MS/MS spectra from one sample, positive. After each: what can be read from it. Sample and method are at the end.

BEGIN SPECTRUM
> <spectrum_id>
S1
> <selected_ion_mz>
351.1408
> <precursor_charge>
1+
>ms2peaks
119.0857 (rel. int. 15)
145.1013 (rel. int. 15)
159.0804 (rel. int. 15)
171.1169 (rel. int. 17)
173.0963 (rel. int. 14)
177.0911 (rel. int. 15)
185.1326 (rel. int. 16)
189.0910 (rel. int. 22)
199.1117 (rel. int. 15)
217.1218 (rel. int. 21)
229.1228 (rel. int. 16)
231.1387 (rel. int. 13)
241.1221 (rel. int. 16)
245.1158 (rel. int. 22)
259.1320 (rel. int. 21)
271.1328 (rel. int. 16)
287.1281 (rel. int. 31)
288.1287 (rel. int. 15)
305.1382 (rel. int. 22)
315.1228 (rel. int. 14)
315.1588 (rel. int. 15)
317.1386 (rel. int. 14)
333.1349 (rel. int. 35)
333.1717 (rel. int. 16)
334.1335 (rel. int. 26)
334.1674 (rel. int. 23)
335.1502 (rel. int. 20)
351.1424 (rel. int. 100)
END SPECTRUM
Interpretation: Ion C18H23O7+, likely [M+H]+ of C18H22O7; structure open. A better scan would help confirm this. (p = 0.84). Eluted at 296 s.
Peak formulas, by exact mass: 119.0857 C9H11+; 145.1013 C11H13+; 159.0804 C11H11O+; 171.1169 C13H15+; 173.0963 C12H13O+; 177.0911 C11H13O2+; 185.1326 C14H17+; 189.0910 C12H13O2+; 199.1117 C14H15O+; 217.1218 C14H17O2+; 229.1228 C15H17O2+; 231.1387 C15H19O2+; 241.1221 C16H17O2+; 245.1158 C15H17O3+; 259.1320 C16H19O3+ (C2H4O4 lost); 271.1328 C17H19O3+ (CH4O4 lost); 287.1281 C17H19O4+ (CH2O2 + H2O lost); 305.1382 C17H21O5+ (CH2O2 lost); 315.1228 C18H19O5+ (2 H2O lost); 333.1349 C18H21O6+ (H2O lost); 351.1424 C18H23O7+ (precursor)

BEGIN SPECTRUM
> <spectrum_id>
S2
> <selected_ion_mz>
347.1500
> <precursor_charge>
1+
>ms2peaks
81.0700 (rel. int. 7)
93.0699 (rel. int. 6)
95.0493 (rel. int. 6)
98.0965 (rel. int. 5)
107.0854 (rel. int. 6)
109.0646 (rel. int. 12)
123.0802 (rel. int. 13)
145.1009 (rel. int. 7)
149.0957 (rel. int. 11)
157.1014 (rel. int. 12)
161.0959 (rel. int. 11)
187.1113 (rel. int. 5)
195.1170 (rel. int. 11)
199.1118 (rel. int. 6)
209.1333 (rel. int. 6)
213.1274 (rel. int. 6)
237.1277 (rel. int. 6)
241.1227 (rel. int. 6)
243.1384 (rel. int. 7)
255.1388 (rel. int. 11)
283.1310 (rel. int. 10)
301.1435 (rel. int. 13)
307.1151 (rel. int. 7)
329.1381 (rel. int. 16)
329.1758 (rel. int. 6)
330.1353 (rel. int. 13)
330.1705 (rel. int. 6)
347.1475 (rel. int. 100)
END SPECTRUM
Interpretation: Ion C19H23O6+, likely [M+H]+ of C19H22O6; structure open. (p = 0.72). Eluted at 296 s.
Peak formulas, by exact mass: 81.0700 C6H9+; 93.0699 C7H9+; 95.0493 C6H7O+; 107.0854 C8H11+; 109.0646 C7H9O+; 123.0802 C8H11O+; 145.1009 C11H13+; 149.0957 C10H13O+; 157.1014 C12H13+; 161.0959 C11H13O+; 187.1113 C13H15O+; 195.1170 C15H15+; 199.1118 C14H15O+; 209.1333 C16H17+; 213.1274 C15H17O+; 237.1277 C17H17O+; 241.1227 C16H17O2+; 243.1384 C16H19O2+; 255.1388 C17H19O2+ (C2H4O4 lost); 283.1310 C18H19O3+ (CH2O2 + H2O lost); 301.1435 C18H21O4+ (CH2O2 lost); 329.1381 C19H21O5+ (H2O lost); 347.1475 C19H23O6+ (precursor)
Ranked candidates for C19H22O6 [M+H]+: Gibberellic acid, C=C1CC23CC1(O)CCC2C12C=CC(O)C(C)(C(=O)O1)C2C3C(=O)O, p=0.07; CC1=CC(=O)CC2C1CCC(C)C21CC(C2=CC(O)OC2=O)OC1=O, p=0.04; CC1=CC(=O)CC2C1CCC(C)C21CC(C2=CC(=O)OC2O)OC1=O, p=0.03; not listed, p=0.86

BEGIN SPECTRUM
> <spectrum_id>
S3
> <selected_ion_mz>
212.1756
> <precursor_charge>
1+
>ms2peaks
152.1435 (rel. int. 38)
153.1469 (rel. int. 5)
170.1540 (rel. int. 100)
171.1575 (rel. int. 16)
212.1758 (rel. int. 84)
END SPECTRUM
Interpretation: Best ion formula, uncertain: C11H22N3O+. A better scan would help confirm this. (p = 0.74). Eluted at 297 s.
Peak formulas, by exact mass: 152.1435 C10H18N+ (CH4N2O lost); 170.1540 C10H20NO+ (CH2N2 lost); 212.1758 C11H22N3O+ (precursor)

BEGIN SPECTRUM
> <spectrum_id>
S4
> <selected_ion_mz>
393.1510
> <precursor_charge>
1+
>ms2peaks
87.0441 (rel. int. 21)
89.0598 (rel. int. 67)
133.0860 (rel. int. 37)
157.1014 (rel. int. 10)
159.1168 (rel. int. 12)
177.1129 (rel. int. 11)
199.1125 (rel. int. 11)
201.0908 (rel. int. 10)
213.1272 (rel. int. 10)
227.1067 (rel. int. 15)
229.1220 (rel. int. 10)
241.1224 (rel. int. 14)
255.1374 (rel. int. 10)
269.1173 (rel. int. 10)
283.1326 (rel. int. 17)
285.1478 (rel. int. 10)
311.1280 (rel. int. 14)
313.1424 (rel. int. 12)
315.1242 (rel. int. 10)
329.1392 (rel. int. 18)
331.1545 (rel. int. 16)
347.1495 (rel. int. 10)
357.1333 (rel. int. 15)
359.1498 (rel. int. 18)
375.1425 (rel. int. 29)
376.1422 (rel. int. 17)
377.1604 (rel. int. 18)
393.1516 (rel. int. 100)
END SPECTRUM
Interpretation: Best ion formula, uncertain: C20H25O8+. A better scan would help confirm this. (p = 0.64). Eluted at 297 s.
Peak formulas, by exact mass: 87.0441 C4H7O2+; 89.0598 C4H9O2+; 133.0860 C6H13O3+; 157.1014 C12H13+; 159.1168 C12H15+; 177.1129 C8H17O4+; 199.1125 C14H15O+; 201.0908 C13H13O2+; 213.1272 C15H17O+; 227.1067 C15H15O2+; 229.1220 C15H17O2+; 241.1224 C16H17O2+; 255.1374 C17H19O2+; 269.1173 C17H17O3+; 283.1326 C18H19O3+; 285.1478 C18H21O3+; 311.1280 C19H19O4+ (CH6O4 lost); 313.1424 C19H21O4+ (CH4O4 lost); 315.1242 C18H19O5+ (C2H6O3 lost); 329.1392 C19H21O5+ (CH2O2 + H2O lost); 331.1545 C19H23O5+ (CH2O3 lost); 347.1495 C19H23O6+ (CH2O2 lost); 357.1333 C20H21O6+ (2 H2O lost); 375.1425 C20H23O7+ (H2O lost); 393.1516 C20H25O8+ (precursor)

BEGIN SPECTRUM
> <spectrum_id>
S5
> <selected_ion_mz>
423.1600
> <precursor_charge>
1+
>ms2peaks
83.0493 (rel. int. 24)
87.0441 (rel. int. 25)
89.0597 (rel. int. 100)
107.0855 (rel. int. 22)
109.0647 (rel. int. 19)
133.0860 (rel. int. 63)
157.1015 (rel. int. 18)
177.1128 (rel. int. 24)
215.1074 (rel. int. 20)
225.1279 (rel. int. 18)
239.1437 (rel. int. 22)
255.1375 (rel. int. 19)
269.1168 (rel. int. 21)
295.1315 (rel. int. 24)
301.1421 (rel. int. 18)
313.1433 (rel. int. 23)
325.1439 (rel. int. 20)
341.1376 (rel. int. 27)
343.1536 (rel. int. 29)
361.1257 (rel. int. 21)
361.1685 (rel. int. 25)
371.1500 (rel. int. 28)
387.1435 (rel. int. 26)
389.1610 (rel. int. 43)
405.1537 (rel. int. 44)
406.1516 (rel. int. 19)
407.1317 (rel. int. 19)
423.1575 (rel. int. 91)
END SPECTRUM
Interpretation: By mass alone: 157.1015 C12H13+, 107.0855 C8H11+, 89.0597 C4H9O2+, 87.0441 C4H7O2+. No confident formula. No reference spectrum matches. Eluted at 298 s.

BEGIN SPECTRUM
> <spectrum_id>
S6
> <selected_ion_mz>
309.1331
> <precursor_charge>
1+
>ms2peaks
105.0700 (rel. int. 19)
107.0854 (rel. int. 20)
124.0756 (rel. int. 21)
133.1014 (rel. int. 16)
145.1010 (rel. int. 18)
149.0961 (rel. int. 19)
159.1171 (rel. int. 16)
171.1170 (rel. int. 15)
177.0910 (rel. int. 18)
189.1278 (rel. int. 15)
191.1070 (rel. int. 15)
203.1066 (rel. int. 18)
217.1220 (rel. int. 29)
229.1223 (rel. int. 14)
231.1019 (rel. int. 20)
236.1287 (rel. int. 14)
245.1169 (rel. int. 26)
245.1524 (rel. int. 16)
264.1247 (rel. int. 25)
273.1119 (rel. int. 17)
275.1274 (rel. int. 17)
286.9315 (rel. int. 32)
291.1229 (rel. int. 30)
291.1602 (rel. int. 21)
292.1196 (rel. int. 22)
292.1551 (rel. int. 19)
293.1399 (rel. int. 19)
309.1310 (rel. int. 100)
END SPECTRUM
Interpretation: Ion C16H21O6+, likely [M+H]+ of C16H20O6; structure open. (p = 0.91). Eluted at 298 s.
Peak formulas, by exact mass: 105.0700 C8H9+; 107.0854 C8H11+; 133.1014 C10H13+; 145.1010 C11H13+; 149.0961 C10H13O+; 159.1171 C12H15+; 171.1170 C13H15+; 177.0910 C11H13O2+; 189.1278 C13H17O+; 191.1070 C12H15O2+; 203.1066 C13H15O2+; 217.1220 C14H17O2+ (C2H4O4 lost); 229.1223 C15H17O2+ (CH4O4 lost); 231.1019 C14H15O3+ (C2H6O3 lost); 245.1169 C15H17O3+ (CH2O2 + H2O lost); 273.1119 C16H17O4+ (2 H2O lost); 291.1229 C16H19O5+ (H2O lost); 309.1310 C16H21O6+ (precursor)

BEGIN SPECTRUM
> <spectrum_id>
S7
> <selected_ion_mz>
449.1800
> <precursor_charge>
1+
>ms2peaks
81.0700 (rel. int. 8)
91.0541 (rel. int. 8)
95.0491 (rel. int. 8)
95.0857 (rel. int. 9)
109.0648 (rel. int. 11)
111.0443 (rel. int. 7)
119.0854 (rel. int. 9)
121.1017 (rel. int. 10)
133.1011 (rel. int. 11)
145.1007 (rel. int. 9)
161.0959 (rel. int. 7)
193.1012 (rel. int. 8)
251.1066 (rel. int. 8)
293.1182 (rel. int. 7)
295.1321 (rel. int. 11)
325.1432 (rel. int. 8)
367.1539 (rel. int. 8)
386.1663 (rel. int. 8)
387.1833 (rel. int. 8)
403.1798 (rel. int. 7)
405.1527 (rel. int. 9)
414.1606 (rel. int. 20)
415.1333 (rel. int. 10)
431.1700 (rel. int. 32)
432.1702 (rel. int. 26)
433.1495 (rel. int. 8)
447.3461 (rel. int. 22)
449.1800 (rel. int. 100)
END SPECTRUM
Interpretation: Best ion formula, uncertain: C23H29O9+. (p = 0.83). Eluted at 298 s.
Peak formulas, by exact mass: 81.0700 C6H9+; 91.0541 C7H7+; 95.0491 C6H7O+; 95.0857 C7H11+; 109.0648 C7H9O+; 111.0443 C6H7O2+; 119.0854 C9H11+; 121.1017 C9H13+; 133.1011 C10H13+; 145.1007 C11H13+; 161.0959 C11H13O+; 193.1012 C15H13+; 251.1066 C17H15O2+; 295.1321 C19H19O3+; 325.1432 C20H21O4+; 367.1539 C22H23O5+ (CH6O4 lost); 405.1527 C21H25O8+ (C2H4O lost); 431.1700 C23H27O8+ (H2O lost); 433.1495 C22H25O9+ (CH4 lost); 449.1800 C23H29O9+ (precursor)

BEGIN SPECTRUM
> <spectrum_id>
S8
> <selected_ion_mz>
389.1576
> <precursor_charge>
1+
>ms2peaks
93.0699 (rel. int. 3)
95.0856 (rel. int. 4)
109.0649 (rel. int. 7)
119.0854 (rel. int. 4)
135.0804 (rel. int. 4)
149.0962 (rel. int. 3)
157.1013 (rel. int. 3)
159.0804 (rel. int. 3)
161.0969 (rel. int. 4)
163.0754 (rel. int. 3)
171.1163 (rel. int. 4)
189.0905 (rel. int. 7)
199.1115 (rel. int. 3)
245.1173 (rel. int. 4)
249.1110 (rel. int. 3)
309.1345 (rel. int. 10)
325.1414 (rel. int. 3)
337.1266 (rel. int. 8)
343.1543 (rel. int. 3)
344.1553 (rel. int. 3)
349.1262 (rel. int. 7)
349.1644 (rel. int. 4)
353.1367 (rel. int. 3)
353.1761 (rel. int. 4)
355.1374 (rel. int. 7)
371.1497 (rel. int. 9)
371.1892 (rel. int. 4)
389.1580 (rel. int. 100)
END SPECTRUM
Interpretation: Best ion formula, uncertain: C21H25O7+. A better scan would help confirm this. (p = 0.74). Eluted at 299 s.
Peak formulas, by exact mass: 93.0699 C7H9+; 95.0856 C7H11+; 109.0649 C7H9O+; 119.0854 C9H11+; 135.0804 C9H11O+; 149.0962 C10H13O+; 157.1013 C12H13+; 159.0804 C11H11O+; 161.0969 C11H13O+; 163.0754 C10H11O2+; 171.1163 C13H15+; 189.0905 C12H13O2+; 199.1115 C14H15O+; 245.1173 C15H17O3+; 249.1110 C14H17O4+; 309.1345 C16H21O6+ (C5H4O lost); 325.1414 C20H21O4+ (CH2O2 + H2O lost); 337.1266 C17H21O7+ (C4H4 lost); 343.1543 C20H23O5+ (CH2O2 lost); 349.1262 C18H21O7+ (C3H4 lost); 353.1367 C21H21O5+ (2 H2O lost); 371.1497 C21H23O6+ (H2O lost); 389.1580 C21H25O7+ (precursor)

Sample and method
Source given for the study: environmental samples
Instrument: Q Exactive
Preparation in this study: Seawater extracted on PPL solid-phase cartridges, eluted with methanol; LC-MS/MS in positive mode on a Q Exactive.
Material: seawater dissolved organic matter
Extract: PPL solid-phase extraction
Method: positive mode
Study: Marine DOM Hawaii K-Bay Survey
